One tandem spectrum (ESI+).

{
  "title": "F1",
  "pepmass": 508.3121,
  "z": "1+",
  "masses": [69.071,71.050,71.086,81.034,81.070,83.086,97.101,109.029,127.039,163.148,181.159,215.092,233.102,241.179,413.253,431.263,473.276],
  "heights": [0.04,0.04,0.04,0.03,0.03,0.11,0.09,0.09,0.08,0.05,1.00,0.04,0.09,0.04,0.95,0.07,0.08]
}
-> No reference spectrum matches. Formula candidates: C24H46NO10+ 0.83. The first would be C24H42O10 as [M+NH4]+. Assuming C24H46NO10+: main product ions: 413.253 C22H37O7+, 181.159 C12H21O+. Eluted at 849 s.

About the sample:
Organism or sample type: Solanum
Acquired on: Q Exactive Plus
Preparation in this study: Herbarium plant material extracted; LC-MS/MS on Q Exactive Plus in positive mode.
Material: herbarium plant specimen
Method: positive mode, Q Exactive Plus
Dataset: RFA Herbarium Solanum samples 2018
